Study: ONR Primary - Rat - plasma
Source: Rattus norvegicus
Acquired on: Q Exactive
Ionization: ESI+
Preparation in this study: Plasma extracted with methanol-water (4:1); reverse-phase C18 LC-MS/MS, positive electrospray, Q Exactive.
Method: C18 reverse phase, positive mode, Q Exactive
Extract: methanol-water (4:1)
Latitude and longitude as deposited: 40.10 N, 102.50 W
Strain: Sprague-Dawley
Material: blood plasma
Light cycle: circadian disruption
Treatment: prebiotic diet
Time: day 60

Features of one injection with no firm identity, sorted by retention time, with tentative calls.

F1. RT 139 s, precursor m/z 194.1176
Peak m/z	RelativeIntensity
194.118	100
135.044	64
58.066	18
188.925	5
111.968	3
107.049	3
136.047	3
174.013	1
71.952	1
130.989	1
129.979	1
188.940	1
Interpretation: [M]+ of C11H16NO2; a weak lead is (4-carboxyphenyl)methyl-trimethylazanium, C[N+](C)(C)Cc1ccc(C(=O)O)cc1 or something close to it. Estimated probability 0.52.
Candidates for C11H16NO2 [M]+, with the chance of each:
- (4-carboxyphenyl)methyl-trimethylazanium, C[N+](C)(C)Cc1ccc(C(=O)O)cc1, p=0.41
- (3-carboxyphenyl)methyl-trimethylazanium, C[N+](C)(C)Cc1cccc(C(=O)O)c1, p=0.06
- something else, p=0.53
Assigned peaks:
- 58.066 C3H8N+ loss of C8H8O2
- 107.049 C7H7O+ loss of C4H9NO
- 135.044 C8H7O2+ loss of C3H9N
- 194.118 C11H16NO2+ precursor

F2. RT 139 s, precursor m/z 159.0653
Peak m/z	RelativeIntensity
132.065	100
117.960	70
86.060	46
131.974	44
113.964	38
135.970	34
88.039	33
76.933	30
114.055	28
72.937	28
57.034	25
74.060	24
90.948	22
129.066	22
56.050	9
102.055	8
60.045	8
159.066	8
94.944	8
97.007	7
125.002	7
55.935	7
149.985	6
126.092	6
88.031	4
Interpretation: Likely inorganic or metal-containing ion. This scan alone may not settle the call. Estimated probability 0.78.

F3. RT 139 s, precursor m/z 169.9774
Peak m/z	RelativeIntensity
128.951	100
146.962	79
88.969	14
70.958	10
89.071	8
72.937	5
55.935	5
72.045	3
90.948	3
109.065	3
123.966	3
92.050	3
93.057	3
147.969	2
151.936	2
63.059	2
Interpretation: Likely inorganic or metal-containing ion. Estimated probability 0.80.

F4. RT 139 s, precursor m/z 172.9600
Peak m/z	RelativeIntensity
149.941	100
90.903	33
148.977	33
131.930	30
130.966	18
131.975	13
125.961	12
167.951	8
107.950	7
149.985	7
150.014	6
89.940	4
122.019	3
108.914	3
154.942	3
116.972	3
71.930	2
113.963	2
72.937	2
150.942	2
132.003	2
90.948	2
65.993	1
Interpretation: Likely inorganic or metal-containing ion. Estimated probability 0.80.

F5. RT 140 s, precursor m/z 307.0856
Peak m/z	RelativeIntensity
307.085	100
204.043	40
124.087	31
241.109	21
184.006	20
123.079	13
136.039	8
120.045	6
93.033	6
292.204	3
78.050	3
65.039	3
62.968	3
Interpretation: Likely Cc1cc(C)nc(NS(=O)(=O)c2ccc(NC=O)cc2)n1 (C13H14N4O3S, [M+H]+). Likely class: Benzene and substituted derivatives. Estimated probability 0.72.
Candidates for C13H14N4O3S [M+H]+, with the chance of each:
- Cc1cc(C)nc(NS(=O)(=O)c2ccc(NC=O)cc2)n1, p=0.72
- something else, p=0.28
Assigned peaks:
- 65.039 C5H5+
- 93.033 C6H5O+
- 120.045 C7H6NO+ (piece *c1ccc(NC=O)cc1)
- 123.079 C6H9N3+•
- 124.087 C6H10N3+ (piece *Nc1nc(C)cc(C)n1)
- 136.039 C7H6NO2+ loss of C6H9N3OS
- 184.006 C7H6NO3S+ (piece *S(=O)(=O)c1ccc(NC=O)cc1)
- 204.043 C6H10N3O3S+ loss of C7H5N
- 241.109 C13H13N4O+ loss of H2O2S
- 307.085 C13H15N4O3S+ precursor

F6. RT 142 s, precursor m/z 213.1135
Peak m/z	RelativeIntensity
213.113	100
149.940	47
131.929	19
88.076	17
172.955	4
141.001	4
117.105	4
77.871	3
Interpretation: Likely inorganic or metal-containing ion. This scan alone may not settle the call. Estimated probability 0.78.

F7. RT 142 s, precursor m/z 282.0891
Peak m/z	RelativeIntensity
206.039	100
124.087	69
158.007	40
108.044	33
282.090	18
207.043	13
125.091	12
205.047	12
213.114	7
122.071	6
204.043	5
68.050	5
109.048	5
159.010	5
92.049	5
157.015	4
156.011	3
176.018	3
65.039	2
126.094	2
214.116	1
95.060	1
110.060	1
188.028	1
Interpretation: Not annotated.

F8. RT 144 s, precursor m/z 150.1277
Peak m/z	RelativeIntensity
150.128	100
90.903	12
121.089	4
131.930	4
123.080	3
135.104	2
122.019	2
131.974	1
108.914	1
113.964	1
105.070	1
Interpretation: Composition C10H16N+; not identified further.

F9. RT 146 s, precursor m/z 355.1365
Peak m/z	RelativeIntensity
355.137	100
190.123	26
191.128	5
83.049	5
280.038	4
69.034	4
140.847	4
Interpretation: Not annotated.

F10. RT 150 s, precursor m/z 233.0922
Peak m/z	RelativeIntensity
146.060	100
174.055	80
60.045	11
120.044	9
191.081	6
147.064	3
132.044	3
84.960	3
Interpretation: C12H13N2O3+; most likely C12H12N2O3 as [M+H]+. No structure assigned. Estimated probability 0.82.
Candidates, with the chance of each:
- CC(=O)NC1CC(=O)c2ccccc2NC1=O as [M+H]+ (in silico), p=0.16
- CC(=O)NC(=O)Cc1c[nH]c2ccc(O)cc12 as [M+H]+ (in silico), p=0.05
- 2-acetamido-4-(2-aminophenyl)-4-oxobutanoic acid, CC(=O)NC(CC(=O)c1ccccc1N)C(=O)O as [M+H-H2O]+, p=0.04
- something else, p=0.75
Assigned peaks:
- 60.045 C2H6NO+ loss of C10H7NO2
- 120.044 C7H6NO+ loss of C5H7NO2
- 146.060 C9H8NO+ loss of C3H5NO2
- 174.055 C10H8NO2+ loss of C2H5NO
- 191.081 C10H11N2O2+ loss of C2H2O

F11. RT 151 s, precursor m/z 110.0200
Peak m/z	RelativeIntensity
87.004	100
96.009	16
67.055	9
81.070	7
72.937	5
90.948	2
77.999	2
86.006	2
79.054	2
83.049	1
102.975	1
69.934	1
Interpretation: Unassigned.

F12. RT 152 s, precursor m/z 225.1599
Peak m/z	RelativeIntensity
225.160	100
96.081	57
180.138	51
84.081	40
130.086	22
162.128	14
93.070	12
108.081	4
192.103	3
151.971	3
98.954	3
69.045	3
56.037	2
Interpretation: [M+H]+ of C12H20N2O2; best candidate, uncertain: 2-amino-6-(2,5-dimethylpyrrol-1-yl)hexanoic acid, Cc1ccc(C)n1CCCCC(N)C(=O)O. Likely class: Carboxylic acids and derivatives. Estimated probability 0.69.
Candidates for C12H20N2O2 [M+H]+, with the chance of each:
- 2-amino-6-(2,5-dimethylpyrrol-1-yl)hexanoic acid, Cc1ccc(C)n1CCCCC(N)C(=O)O, p=0.69
- something else, p=0.31
Assigned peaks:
- 69.045 C3H5N2+ loss of C9H16O2
- 84.081 C5H10N+ loss of C7H11NO2
- 93.070 C7H9+ loss of C5H12N2O2
- 96.081 C6H10N+ loss of C6H11NO2
- 108.081 C7H10N+ loss of C5H11NO2
- 130.086 C6H12NO2+ loss of C6H9N
- 162.128 C11H16N+ loss of CH5NO2
- 180.138 C11H18NO+ loss of CH3NO
- 225.160 C12H21N2O2+ precursor

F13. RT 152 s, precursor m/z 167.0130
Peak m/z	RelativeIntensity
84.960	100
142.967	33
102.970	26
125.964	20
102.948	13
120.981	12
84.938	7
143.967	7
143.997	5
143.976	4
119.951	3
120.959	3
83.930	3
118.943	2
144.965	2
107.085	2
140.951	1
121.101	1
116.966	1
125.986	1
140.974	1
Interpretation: Likely inorganic or metal-containing ion. Estimated probability 0.80.

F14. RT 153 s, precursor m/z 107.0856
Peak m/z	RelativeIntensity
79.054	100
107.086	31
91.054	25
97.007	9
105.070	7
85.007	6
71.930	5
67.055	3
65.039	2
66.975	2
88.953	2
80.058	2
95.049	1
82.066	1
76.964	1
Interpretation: Ion formula probably C8H11+. Estimated probability 0.82.
Assigned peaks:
- 79.054 C6H7+ loss of C2H4
- 91.054 C7H7+ loss of CH4
- 107.086 C8H11+ precursor

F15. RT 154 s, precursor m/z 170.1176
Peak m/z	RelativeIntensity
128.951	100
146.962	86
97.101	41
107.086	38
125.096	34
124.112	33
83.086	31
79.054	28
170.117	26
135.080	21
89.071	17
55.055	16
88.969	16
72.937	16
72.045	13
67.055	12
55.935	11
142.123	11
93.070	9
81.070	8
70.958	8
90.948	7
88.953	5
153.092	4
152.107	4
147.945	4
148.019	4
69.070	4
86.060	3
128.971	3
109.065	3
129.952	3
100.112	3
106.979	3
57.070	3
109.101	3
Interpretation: Composition C9H16NO2+; not identified further. Estimated probability 0.99.
Assigned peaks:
- 55.055 C4H7+ loss of C5H9NO2
- 67.055 C5H7+ loss of C4H9NO2
- 72.045 C3H6NO+ loss of C6H10O
- 79.054 C6H7+ loss of C3H9NO2
- 81.070 C6H9+ loss of C3H7NO2
- 83.086 C6H11+ loss of C3H5NO2
- 93.070 C7H9+ loss of C2H7NO2
- 97.101 C7H13+ loss of C2H3NO2
- 107.086 C8H11+ loss of CH5NO2
- 124.112 C8H14N+ loss of CH2O2
- 125.096 C8H13O+ loss of CH3NO
- 135.080 C9H11O+ loss of H2O + NH3
- 142.123 C8H16NO+ loss of CO
- 152.107 C9H14NO+ loss of H2O
- 153.092 C9H13O2+ loss of NH3
- 170.117 C9H16NO2+ precursor

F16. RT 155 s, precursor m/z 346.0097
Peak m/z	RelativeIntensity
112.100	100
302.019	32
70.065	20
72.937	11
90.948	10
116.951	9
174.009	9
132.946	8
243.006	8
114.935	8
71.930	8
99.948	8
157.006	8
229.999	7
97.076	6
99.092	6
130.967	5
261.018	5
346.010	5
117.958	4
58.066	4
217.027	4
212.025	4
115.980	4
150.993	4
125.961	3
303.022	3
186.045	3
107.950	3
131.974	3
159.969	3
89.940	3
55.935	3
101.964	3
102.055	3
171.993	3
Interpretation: Reads as iron adduct ion (FeC10H14N2O8+). Estimated probability 0.67.
